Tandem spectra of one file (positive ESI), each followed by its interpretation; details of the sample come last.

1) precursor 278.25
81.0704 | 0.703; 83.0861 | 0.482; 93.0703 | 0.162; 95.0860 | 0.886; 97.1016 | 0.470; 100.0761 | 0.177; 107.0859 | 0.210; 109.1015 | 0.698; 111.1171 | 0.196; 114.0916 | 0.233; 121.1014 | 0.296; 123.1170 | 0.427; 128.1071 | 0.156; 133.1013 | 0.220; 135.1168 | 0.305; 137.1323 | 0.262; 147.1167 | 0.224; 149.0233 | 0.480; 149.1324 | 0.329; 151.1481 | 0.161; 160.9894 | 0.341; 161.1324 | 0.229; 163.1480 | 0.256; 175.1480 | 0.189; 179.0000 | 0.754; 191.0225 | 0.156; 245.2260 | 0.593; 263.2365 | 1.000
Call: Small ions: 121.1014 C9H13+, 114.0916 C6H12NO+, 111.1171 C8H15+, 109.1015 C8H13+, 107.0859 C8H11+, 100.0761 C5H10NO+, 97.1016 C7H13+, 95.0860 C7H11+, 93.0703 C7H9+, 83.0861 C6H11+, 81.0704 C6H9+. Eluted at 31.5 min.

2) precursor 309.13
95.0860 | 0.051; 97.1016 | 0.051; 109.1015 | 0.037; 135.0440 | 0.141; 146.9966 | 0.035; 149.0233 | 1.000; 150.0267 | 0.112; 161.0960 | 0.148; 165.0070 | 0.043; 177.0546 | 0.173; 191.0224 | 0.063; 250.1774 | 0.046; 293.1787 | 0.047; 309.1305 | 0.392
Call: Small ions: 97.1016 C7H13+, 95.0860 C7H11+. Eluted at 31.4 min.

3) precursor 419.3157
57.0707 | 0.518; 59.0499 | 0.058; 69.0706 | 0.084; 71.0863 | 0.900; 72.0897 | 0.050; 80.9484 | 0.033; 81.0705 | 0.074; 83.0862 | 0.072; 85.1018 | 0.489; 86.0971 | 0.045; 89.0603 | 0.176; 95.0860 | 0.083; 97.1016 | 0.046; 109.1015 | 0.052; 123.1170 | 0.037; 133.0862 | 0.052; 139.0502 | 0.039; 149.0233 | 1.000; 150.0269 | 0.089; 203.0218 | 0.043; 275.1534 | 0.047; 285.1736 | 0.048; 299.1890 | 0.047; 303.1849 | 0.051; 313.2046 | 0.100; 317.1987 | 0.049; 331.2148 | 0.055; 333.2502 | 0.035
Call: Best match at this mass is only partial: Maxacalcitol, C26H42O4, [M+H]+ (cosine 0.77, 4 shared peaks). Small ions: 133.0862 C6H13O3+, 109.1015 C8H13+, 95.0860 C7H11+, 89.0603 C4H9O2+, 85.1018 C6H13+, 83.0862 C6H11+, 81.0705 C6H9+, 71.0863 C5H11+, 69.0706 C5H9+, 59.0499 C3H7O+, 57.0707 C4H9+. Commonly read as 89.0603 (polyethylene glycol unit), though other structures fit. Eluted at 31.4 min.

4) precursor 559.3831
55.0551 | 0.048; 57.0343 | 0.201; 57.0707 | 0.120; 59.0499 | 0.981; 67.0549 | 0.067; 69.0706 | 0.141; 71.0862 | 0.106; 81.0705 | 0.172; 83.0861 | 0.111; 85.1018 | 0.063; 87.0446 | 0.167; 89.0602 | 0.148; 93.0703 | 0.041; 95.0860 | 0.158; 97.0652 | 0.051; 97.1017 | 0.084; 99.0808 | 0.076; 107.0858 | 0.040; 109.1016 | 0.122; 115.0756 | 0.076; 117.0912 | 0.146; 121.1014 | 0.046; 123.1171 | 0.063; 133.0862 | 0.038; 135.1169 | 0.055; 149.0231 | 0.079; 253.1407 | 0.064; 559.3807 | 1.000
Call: Small ions: 135.1169 C10H15+, 123.1171 C9H15+, 117.0912 C6H13O2+, 115.0756 C6H11O2+, 109.1016 C8H13+, 99.0808 C6H11O+, 97.1017 C7H13+, 97.0652 C6H9O+, 95.0860 C7H11+, 89.0602 C4H9O2+, 87.0446 C4H7O2+, 85.1018 C6H13+, 83.0861 C6H11+, 81.0705 C6H9+, 71.0862 C5H11+, 69.0706 C5H9+, 67.0549 C5H7+, 59.0499 C3H7O+, 57.0707 C4H9+, 57.0343 C3H5O+. Commonly read as 89.0602 (polyethylene glycol unit), though other structures fit. Eluted at 31.4 min.

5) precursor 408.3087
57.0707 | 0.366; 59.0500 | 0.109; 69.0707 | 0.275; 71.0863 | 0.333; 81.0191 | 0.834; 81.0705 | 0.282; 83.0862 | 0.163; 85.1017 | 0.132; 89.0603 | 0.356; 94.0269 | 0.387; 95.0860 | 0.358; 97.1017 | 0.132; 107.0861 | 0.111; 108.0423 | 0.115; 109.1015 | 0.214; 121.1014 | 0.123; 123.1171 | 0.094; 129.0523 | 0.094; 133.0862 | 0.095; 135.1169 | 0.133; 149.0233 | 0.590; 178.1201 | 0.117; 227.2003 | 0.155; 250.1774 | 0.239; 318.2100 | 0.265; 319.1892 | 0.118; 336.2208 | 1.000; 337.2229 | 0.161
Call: Small ions: 135.1169 C10H15+, 133.0862 C6H13O3+, 123.1171 C9H15+, 121.1014 C9H13+, 109.1015 C8H13+, 107.0861 C8H11+, 97.1017 C7H13+, 95.0860 C7H11+, 89.0603 C4H9O2+, 85.1017 C6H13+, 83.0862 C6H11+, 81.0705 C6H9+, 71.0863 C5H11+, 69.0707 C5H9+, 59.0500 C3H7O+, 57.0707 C4H9+. Commonly read as 89.0603 (polyethylene glycol unit), though other structures fit. Eluted at 31.4 min.

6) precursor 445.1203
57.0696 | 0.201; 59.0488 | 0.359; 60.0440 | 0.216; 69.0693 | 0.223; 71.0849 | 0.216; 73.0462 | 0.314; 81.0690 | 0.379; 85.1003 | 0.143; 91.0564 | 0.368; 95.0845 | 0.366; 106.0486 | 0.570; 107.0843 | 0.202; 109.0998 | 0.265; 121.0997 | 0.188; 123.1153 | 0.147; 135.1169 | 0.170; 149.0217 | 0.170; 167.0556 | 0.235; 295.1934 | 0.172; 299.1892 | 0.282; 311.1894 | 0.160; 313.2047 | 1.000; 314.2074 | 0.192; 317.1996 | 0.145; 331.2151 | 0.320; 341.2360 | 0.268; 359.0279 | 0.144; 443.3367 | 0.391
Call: Small ions: 135.1169 C10H15+, 59.0488 C3H7O+, 57.0696 C4H9+. Eluted at 31.3 min.

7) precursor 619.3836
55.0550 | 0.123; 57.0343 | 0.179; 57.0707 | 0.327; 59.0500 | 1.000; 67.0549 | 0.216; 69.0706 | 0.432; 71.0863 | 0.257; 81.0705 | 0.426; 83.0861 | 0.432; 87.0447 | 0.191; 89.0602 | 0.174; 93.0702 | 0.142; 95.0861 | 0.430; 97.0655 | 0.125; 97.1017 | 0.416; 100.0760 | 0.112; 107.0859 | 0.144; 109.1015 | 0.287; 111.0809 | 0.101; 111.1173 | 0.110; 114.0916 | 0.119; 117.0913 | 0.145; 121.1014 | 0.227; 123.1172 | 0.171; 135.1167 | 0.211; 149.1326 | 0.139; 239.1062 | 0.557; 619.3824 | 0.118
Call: Small ions: 149.1326 C11H17+, 135.1167 C10H15+, 123.1172 C9H15+, 121.1014 C9H13+, 117.0913 C6H13O2+, 114.0916 C6H12NO+, 111.1173 C8H15+, 111.0809 C7H11O+, 109.1015 C8H13+, 107.0859 C8H11+, 100.0760 C5H10NO+, 97.1017 C7H13+, 97.0655 C6H9O+, 95.0861 C7H11+, 93.0702 C7H9+, 89.0602 C4H9O2+, 87.0447 C4H7O2+, 83.0861 C6H11+, 81.0705 C6H9+, 71.0863 C5H11+, 69.0706 C5H9+, 67.0549 C5H7+, 59.0500 C3H7O+, 57.0707 C4H9+, 57.0343 C3H5O+, 55.0550 C4H7+. Commonly read as 89.0602 (polyethylene glycol unit), though other structures fit. Eluted at 31.2 min.

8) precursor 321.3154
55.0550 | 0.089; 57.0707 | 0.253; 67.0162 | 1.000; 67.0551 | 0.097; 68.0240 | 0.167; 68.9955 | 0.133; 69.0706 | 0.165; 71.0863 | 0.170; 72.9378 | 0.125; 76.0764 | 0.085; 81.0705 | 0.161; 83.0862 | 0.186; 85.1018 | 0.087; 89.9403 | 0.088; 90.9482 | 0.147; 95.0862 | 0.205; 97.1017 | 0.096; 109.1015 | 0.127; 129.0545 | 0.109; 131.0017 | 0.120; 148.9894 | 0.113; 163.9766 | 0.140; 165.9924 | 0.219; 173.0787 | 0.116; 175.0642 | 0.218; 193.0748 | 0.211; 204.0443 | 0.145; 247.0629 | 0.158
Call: Small ions: 109.1015 C8H13+, 97.1017 C7H13+, 95.0862 C7H11+, 85.1018 C6H13+, 83.0862 C6H11+, 81.0705 C6H9+, 76.0764 C3H10NO+, 71.0863 C5H11+, 69.0706 C5H9+, 68.0240 C2H2N3+, 67.0551 C5H7+, 57.0707 C4H9+, 55.0550 C4H7+. Eluted at 31.4 min.

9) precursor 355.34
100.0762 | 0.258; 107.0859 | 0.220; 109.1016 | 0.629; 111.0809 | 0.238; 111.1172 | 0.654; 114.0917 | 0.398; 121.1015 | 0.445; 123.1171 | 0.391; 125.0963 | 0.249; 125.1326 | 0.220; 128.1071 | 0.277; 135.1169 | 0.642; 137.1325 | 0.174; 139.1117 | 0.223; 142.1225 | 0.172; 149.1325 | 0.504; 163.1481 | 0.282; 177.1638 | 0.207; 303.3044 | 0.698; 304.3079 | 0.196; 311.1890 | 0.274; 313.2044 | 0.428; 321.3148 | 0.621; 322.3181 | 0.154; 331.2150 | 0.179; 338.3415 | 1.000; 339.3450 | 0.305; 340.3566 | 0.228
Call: Small ions: 149.1325 C11H17+, 137.1325 C10H17+, 135.1169 C10H15+, 128.1071 C7H14NO+, 125.1326 C9H17+, 125.0963 C8H13O+, 123.1171 C9H15+, 121.1015 C9H13+, 114.0917 C6H12NO+, 111.1172 C8H15+, 111.0809 C7H11O+, 109.1016 C8H13+, 107.0859 C8H11+, 100.0762 C5H10NO+. Eluted at 31.3 min.

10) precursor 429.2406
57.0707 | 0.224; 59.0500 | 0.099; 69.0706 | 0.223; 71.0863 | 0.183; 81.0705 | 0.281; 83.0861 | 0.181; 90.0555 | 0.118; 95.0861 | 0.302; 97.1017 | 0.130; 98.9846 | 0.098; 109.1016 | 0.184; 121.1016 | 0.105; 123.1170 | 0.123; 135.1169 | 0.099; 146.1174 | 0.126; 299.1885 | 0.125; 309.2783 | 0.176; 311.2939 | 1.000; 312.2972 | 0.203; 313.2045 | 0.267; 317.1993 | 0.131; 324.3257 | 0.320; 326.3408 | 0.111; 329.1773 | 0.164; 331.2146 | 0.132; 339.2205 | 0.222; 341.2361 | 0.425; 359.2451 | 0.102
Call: Small ions: 135.1169 C10H15+, 123.1170 C9H15+, 121.1016 C9H13+, 109.1016 C8H13+, 97.1017 C7H13+, 95.0861 C7H11+, 90.0555 C3H8NO2+, 83.0861 C6H11+, 81.0705 C6H9+, 71.0863 C5H11+, 69.0706 C5H9+, 59.0500 C3H7O+, 57.0707 C4H9+. Eluted at 31.4 min.

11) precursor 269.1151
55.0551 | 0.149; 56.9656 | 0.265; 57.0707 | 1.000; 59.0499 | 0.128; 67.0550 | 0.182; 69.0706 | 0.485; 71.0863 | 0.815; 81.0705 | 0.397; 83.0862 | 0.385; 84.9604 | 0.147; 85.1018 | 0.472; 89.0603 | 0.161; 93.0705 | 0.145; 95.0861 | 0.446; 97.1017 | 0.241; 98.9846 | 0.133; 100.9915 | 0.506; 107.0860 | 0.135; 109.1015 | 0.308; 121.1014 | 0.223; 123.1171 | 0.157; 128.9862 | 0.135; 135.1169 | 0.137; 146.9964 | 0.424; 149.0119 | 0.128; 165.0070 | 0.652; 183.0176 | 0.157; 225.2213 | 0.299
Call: Small ions: 135.1169 C10H15+, 123.1171 C9H15+, 121.1014 C9H13+, 109.1015 C8H13+, 107.0860 C8H11+, 97.1017 C7H13+, 95.0861 C7H11+, 93.0705 C7H9+, 89.0603 C4H9O2+, 85.1018 C6H13+, 83.0862 C6H11+, 81.0705 C6H9+, 71.0863 C5H11+, 69.0706 C5H9+, 67.0550 C5H7+, 59.0499 C3H7O+, 57.0707 C4H9+, 55.0551 C4H7+. Commonly read as 89.0603 (polyethylene glycol unit), though other structures fit. Eluted at 31.3 min.

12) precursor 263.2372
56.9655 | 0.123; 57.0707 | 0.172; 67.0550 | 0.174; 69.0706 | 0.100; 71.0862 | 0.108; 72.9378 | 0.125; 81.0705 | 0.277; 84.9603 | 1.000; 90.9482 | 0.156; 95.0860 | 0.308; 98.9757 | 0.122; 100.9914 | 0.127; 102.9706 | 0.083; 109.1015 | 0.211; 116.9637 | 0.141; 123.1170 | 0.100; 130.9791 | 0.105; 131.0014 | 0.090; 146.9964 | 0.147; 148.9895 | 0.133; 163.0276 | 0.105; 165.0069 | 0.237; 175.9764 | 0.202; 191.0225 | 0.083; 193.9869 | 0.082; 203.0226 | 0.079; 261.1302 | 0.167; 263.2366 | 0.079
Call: Small ions: 123.1170 C9H15+, 109.1015 C8H13+, 95.0860 C7H11+, 81.0705 C6H9+, 71.0862 C5H11+, 69.0706 C5H9+, 67.0550 C5H7+, 57.0707 C4H9+. Eluted at 31.4 min.

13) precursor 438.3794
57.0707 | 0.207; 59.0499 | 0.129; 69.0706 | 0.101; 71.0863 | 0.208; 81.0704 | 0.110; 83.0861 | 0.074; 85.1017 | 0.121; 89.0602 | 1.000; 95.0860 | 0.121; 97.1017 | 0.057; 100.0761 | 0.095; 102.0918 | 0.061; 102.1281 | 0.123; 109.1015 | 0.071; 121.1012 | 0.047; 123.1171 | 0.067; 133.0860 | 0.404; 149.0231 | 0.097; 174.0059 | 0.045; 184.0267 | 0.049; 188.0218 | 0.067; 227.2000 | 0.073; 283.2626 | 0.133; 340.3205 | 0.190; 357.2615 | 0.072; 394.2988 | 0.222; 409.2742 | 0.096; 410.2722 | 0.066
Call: Small ions: 123.1171 C9H15+, 109.1015 C8H13+, 102.1281 C6H16N+, 102.0918 C5H12NO+, 100.0761 C5H10NO+, 97.1017 C7H13+, 95.0860 C7H11+, 89.0602 C4H9O2+, 85.1017 C6H13+, 83.0861 C6H11+, 81.0704 C6H9+, 71.0863 C5H11+, 69.0706 C5H9+, 59.0499 C3H7O+, 57.0707 C4H9+. Commonly read as 89.0602 (polyethylene glycol unit), though other structures fit. Eluted at 31.5 min.

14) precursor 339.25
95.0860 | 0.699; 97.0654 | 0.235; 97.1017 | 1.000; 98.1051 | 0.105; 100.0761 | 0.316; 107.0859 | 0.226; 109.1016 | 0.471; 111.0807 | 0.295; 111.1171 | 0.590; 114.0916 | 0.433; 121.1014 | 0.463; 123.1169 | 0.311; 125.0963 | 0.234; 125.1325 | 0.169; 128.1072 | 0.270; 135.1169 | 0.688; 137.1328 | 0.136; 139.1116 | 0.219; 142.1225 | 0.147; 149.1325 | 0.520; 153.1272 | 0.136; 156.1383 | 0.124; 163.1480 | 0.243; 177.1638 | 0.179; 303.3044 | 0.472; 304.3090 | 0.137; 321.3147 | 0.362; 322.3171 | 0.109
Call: Small ions: 137.1328 C10H17+, 135.1169 C10H15+, 128.1072 C7H14NO+, 125.1325 C9H17+, 125.0963 C8H13O+, 123.1169 C9H15+, 121.1014 C9H13+, 114.0916 C6H12NO+, 111.1171 C8H15+, 111.0807 C7H11O+, 109.1016 C8H13+, 107.0859 C8H11+, 100.0761 C5H10NO+, 97.1017 C7H13+, 97.0654 C6H9O+, 95.0860 C7H11+. Eluted at 31.3 min.

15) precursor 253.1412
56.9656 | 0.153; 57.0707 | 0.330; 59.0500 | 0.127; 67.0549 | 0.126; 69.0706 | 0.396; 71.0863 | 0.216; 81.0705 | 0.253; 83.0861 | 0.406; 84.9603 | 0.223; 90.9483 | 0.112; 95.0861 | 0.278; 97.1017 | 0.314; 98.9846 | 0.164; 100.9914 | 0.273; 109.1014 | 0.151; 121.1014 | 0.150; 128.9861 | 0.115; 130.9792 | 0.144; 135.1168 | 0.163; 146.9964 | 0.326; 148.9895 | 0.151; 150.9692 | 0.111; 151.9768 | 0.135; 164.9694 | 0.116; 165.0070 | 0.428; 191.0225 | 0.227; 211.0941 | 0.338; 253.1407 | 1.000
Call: Small ions: 109.1014 C8H13+, 97.1017 C7H13+, 95.0861 C7H11+, 83.0861 C6H11+, 81.0705 C6H9+, 71.0863 C5H11+, 69.0706 C5H9+, 67.0549 C5H7+, 59.0500 C3H7O+, 57.0707 C4H9+. Eluted at 31.4 min.

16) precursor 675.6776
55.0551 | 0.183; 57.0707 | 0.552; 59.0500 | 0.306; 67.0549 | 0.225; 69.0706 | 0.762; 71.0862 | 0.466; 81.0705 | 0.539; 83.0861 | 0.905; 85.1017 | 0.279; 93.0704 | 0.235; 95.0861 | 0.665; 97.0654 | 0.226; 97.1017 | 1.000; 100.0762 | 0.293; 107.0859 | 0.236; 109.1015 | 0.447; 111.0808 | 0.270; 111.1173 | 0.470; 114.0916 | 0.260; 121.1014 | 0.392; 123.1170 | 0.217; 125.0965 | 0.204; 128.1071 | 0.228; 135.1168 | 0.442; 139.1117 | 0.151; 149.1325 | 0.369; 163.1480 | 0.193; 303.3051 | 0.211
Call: Small ions: 149.1325 C11H17+, 135.1168 C10H15+, 125.0965 C8H13O+, 123.1170 C9H15+, 121.1014 C9H13+, 114.0916 C6H12NO+, 111.1173 C8H15+, 111.0808 C7H11O+, 109.1015 C8H13+, 107.0859 C8H11+, 100.0762 C5H10NO+, 97.1017 C7H13+, 97.0654 C6H9O+, 95.0861 C7H11+, 93.0704 C7H9+, 85.1017 C6H13+, 83.0861 C6H11+, 81.0705 C6H9+, 71.0862 C5H11+, 69.0706 C5H9+, 67.0549 C5H7+, 59.0500 C3H7O+, 57.0707 C4H9+. Eluted at 31.4 min.

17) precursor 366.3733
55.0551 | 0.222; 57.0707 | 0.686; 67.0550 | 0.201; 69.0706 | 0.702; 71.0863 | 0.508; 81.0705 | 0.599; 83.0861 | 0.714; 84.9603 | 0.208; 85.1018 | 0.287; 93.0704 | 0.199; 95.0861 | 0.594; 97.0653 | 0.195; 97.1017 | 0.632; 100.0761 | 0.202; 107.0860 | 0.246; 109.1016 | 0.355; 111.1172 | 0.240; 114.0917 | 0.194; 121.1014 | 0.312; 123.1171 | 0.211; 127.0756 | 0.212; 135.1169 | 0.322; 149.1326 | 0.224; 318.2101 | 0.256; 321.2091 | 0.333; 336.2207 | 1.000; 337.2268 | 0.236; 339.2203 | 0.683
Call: Small ions: 149.1326 C11H17+, 135.1169 C10H15+, 127.0756 C7H11O2+, 123.1171 C9H15+, 121.1014 C9H13+, 114.0917 C6H12NO+, 111.1172 C8H15+, 109.1016 C8H13+, 107.0860 C8H11+, 100.0761 C5H10NO+, 97.1017 C7H13+, 97.0653 C6H9O+, 95.0861 C7H11+, 93.0704 C7H9+, 85.1018 C6H13+, 83.0861 C6H11+, 81.0705 C6H9+, 71.0863 C5H11+, 69.0706 C5H9+, 67.0550 C5H7+, 57.0707 C4H9+, 55.0551 C4H7+. Eluted at 31.4 min.

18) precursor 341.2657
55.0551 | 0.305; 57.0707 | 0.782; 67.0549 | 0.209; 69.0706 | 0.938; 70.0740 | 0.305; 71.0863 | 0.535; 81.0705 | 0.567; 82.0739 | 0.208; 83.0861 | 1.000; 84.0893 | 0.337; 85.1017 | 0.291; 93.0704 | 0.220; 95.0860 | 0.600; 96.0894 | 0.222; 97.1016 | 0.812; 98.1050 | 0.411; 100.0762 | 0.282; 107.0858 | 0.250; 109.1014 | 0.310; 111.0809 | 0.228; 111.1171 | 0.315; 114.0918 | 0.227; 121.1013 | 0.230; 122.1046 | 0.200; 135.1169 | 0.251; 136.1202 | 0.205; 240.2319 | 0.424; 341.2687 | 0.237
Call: Small ions: 135.1169 C10H15+, 121.1013 C9H13+, 114.0918 C6H12NO+, 111.1171 C8H15+, 111.0809 C7H11O+, 109.1014 C8H13+, 107.0858 C8H11+, 100.0762 C5H10NO+, 97.1016 C7H13+, 95.0860 C7H11+, 93.0704 C7H9+, 85.1017 C6H13+, 83.0861 C6H11+, 81.0705 C6H9+, 71.0863 C5H11+, 69.0706 C5H9+, 67.0549 C5H7+, 57.0707 C4H9+. Eluted at 31.3 min.

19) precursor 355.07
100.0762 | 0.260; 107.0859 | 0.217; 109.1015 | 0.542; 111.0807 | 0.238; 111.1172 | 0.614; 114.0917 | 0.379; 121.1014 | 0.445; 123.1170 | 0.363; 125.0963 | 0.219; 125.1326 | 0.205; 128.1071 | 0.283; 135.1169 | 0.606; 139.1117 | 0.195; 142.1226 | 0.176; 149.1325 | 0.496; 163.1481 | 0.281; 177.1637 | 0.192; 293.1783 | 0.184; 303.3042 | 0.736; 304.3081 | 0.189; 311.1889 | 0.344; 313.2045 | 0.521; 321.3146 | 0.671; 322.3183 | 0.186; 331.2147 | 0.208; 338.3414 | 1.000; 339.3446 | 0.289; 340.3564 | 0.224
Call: Small ions: 149.1325 C11H17+, 135.1169 C10H15+, 128.1071 C7H14NO+, 125.1326 C9H17+, 125.0963 C8H13O+, 123.1170 C9H15+, 121.1014 C9H13+, 114.0917 C6H12NO+, 111.1172 C8H15+, 111.0807 C7H11O+, 109.1015 C8H13+, 107.0859 C8H11+, 100.0762 C5H10NO+. Eluted at 31.3 min.

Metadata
Sample origin: Theonella swinhoei
Acquired on: Q Exactive
Study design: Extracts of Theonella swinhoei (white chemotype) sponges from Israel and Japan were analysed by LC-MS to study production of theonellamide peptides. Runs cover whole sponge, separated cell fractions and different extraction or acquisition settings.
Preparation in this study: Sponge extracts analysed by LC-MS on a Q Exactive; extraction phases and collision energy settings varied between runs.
Project: Theonella swinhoei (white chemotype)
